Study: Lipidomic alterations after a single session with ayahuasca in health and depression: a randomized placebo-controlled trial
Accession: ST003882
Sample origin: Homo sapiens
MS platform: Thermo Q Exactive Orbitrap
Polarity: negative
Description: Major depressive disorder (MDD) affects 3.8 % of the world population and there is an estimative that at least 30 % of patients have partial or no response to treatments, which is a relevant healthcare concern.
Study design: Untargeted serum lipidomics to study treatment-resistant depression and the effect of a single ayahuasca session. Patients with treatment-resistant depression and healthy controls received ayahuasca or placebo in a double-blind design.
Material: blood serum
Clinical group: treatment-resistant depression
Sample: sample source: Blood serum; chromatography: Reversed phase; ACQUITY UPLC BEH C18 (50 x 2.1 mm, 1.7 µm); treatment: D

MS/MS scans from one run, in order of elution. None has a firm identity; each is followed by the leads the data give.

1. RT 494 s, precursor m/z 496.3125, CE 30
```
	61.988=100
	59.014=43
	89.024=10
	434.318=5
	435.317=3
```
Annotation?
Candidate ion formulas, none certain: C23H46NO10-, score 0.87. If C23H46NO10-: fragment formulas: 89.024 C3H5O3-, 59.014 C2H3O2-.

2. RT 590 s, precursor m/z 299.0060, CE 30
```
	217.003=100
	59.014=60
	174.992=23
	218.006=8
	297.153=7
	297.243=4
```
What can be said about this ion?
Candidate ion formulas, none certain: C9H4FN4O7-, score 0.17. Fragments with one fitting formula: 59.014 C2H3O2-.

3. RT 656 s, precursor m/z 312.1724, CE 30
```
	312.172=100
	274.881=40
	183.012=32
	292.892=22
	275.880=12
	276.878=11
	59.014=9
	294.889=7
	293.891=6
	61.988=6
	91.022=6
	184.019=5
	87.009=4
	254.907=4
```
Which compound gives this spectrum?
Tentative composition C17H27O3S-. The selected precursor is its M+1 isotope peak.

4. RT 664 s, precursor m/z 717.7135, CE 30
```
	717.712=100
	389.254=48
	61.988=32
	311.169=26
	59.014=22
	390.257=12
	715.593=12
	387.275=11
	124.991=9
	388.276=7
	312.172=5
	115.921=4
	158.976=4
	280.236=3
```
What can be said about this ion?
Fragments with one fitting formula: 59.014 C2H3O2-.

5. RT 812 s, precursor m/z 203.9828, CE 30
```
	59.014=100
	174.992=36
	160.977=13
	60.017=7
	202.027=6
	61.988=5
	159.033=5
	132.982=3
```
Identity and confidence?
Fragments with one fitting formula: 59.014 C2H3O2-. The spectrum may be mixed.
